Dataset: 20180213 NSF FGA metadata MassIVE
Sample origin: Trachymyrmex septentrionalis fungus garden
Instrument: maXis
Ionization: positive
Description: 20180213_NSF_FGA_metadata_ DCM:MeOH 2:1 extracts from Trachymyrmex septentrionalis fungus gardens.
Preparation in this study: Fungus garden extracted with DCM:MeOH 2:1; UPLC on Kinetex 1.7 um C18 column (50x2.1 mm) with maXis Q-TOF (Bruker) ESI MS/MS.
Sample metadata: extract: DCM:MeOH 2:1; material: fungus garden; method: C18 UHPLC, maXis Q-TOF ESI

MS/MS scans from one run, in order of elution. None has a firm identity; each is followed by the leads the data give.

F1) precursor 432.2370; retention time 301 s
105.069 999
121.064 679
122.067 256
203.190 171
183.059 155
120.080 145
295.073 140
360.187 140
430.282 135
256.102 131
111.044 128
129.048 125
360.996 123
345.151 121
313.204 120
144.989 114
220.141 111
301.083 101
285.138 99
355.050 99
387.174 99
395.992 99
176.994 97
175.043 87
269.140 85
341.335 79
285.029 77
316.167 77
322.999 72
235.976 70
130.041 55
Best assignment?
Tentative composition C24H34NO6+. Confidence 0.60.
Fragment ions: 105.069 C8H9+; 111.044 C6H7O2+; 120.080 C8H10N+; 121.064 C8H9O+

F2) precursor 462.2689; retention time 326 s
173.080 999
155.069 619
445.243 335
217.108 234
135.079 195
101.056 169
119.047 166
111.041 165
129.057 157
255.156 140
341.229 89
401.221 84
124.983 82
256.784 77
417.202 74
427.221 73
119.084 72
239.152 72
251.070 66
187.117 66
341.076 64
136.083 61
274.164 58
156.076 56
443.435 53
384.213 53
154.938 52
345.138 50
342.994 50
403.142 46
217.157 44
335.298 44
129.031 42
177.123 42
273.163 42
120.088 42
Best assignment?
Tentative composition C22H40NO9+. Confidence 0.65.
Fragment ions: 119.084 C9H11+; 135.079 C9H11O+; 155.069 C8H11O3+; 173.080 C8H13O4+; 217.108 C10H17O5+; 217.157 C15H21O+; 251.070 C16H11O3+; 274.164 C13H24NO5+ (loss of C9H16O4); 341.229 C19H33O5+ (loss of C3H7NO4); 445.243 C22H37O9+ (loss of NH3)

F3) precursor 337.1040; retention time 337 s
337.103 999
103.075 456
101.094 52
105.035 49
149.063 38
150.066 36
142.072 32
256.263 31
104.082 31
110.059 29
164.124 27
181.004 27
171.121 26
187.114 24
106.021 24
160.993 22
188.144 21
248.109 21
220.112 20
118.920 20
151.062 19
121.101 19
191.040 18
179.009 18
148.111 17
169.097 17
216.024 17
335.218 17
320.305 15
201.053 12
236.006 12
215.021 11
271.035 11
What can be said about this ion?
[M+Na]+ of C18H18O5, probably Diethylene glycol dibenzoate, O=C(OCCOCCOC(=O)c1ccccc1)c1ccccc1. Class: Benzene and substituted derivatives. This ion alone may not settle the call. Confidence 0.88.
Fragment ions: 103.075 C5H11O2+; 121.101 C9H13+; 337.103 precursor

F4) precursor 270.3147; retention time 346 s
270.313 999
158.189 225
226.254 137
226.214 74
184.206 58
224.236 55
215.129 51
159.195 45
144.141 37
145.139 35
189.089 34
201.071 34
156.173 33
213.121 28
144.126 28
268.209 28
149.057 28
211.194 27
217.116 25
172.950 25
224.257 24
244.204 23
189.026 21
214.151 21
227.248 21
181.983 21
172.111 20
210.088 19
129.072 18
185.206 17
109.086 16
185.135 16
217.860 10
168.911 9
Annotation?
Composition C18H40N+; not identified further.

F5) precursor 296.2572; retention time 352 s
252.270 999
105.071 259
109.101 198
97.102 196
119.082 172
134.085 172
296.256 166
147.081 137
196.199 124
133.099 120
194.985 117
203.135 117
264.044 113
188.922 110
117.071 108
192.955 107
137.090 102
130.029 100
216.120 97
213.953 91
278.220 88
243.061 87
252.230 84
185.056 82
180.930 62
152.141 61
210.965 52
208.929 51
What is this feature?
Tentative composition C18H34NO2+. Confidence 0.87.
Fragment ions: 97.102 C7H13+ (loss of C11H21NO2); 105.071 C8H9+ (loss of C10H25NO2); 109.101 C8H13+ (loss of C10H21NO2); 117.071 C9H9+ (loss of C9H25NO2); 147.081 C10H11O+ (loss of C8H23NO); 252.230 C16H30NO+ (loss of C2H4O); 252.270 C17H34N+ (loss of CO2); 296.256 precursor

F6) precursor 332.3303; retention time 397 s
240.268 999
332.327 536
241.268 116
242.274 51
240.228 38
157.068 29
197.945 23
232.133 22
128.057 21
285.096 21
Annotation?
Candidate ion formulas, none certain: C23H42N+, score 0.09.

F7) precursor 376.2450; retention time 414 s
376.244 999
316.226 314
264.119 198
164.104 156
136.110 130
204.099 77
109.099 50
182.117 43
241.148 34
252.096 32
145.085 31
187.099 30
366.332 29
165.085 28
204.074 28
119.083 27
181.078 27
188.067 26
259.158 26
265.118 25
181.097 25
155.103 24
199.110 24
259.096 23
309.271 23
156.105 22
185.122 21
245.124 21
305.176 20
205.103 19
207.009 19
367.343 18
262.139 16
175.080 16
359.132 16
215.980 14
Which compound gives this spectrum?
Tentative composition C20H35NNaO4+. Confidence 0.58.
Fragment ions: 136.110 C7H15NNa+; 145.085 C7H13O3+; 155.103 C7H16NaO2+; 164.104 C8H15NNaO+; 182.117 C10H16NO2+ (loss of C10H19NaO2); 188.067 C9H11NNaO2+ (loss of C11H24O2); 204.099 C10H15NNaO2+ (loss of C10H20O2); 262.139 C13H21NNaO3+ (loss of C7H14O); 264.119 C12H19NNaO4+ (loss of C8H16); 376.244 precursor

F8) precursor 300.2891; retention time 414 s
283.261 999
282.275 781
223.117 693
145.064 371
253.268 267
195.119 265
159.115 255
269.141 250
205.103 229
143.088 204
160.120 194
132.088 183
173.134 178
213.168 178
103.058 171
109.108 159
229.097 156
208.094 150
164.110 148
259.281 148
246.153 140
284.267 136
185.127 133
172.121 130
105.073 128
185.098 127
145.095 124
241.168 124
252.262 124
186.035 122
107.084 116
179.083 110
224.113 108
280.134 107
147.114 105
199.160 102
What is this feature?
Composition C18H38NO2+; not identified further. Much of the strong signal is not assigned to this ion.

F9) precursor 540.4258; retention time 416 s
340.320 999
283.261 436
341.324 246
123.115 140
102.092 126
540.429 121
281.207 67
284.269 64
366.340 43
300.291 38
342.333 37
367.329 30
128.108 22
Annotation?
C31H58NO6+; most likely C31H57NO6 as [M+H]+. No structure assigned. Confidence 0.81.
Fragment ions: 102.092 C5H12NO+; 123.115 C9H15+; 283.261 C18H35O2+; 340.320 C21H42NO2+; 540.429 precursor
Ranked candidates for C31H57NO6 [M+H]+: CCCCCCCCCCCCCCCC(=O)OCCN1C(C)(C)CC(OC(=O)CCC(=O)O)CC1(C)C (in silico) 23%; not listed 77%

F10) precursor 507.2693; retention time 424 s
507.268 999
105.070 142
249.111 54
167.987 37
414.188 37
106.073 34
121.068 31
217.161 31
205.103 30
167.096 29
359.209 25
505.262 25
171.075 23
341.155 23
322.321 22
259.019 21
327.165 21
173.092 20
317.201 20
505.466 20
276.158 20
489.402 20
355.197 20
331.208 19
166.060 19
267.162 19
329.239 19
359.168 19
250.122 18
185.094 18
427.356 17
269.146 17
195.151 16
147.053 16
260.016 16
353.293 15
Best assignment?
Tentative composition C29H40NaO6+. This ion alone may not settle the call.

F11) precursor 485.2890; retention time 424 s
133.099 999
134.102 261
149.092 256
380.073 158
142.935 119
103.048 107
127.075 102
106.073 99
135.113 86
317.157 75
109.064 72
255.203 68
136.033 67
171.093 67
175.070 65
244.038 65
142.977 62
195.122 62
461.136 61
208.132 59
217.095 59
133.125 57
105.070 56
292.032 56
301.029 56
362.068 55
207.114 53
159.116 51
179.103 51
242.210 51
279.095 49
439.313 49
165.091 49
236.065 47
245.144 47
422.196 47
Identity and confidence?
Tentative composition C29H41O6+. A better scan would help confirm this. Much of the strong signal is not assigned to this ion.

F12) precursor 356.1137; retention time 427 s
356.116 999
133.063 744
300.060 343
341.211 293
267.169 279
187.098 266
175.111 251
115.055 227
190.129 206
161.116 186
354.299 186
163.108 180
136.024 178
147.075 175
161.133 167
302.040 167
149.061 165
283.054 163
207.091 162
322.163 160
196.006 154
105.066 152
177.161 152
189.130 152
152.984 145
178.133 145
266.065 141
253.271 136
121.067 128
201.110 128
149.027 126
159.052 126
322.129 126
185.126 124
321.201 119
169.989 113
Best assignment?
Fragments with one fitting formula: 161.133 C12H17+, 147.075 C5H11N2O3+, 115.055 C9H7+.

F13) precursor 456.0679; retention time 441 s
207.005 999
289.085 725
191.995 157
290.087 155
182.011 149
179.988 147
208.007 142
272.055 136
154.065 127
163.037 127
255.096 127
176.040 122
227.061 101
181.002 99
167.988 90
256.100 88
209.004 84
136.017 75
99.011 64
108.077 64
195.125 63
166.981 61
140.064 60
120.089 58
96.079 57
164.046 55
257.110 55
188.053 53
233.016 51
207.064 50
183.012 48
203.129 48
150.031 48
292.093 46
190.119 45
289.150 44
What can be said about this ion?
Candidate ion formulas, none certain: C21H18N3O5S2+, score 0.09.

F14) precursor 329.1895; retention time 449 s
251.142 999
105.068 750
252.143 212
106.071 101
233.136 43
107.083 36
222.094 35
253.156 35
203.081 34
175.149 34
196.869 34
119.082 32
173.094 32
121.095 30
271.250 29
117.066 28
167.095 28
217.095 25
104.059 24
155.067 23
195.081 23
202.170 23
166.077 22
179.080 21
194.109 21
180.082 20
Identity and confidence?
Candidate ion formulas, none certain: C16H29N2O3S+, score 0.14. Losses from the precursor: C6H6 to 251.142.

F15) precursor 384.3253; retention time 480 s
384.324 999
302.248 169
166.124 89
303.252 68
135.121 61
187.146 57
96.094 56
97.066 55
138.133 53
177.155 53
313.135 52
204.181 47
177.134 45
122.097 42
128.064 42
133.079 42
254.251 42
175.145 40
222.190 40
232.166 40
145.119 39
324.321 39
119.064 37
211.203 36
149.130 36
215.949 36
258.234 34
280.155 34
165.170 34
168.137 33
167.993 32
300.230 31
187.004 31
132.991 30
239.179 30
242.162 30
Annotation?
Tentative composition C26H42NO+.
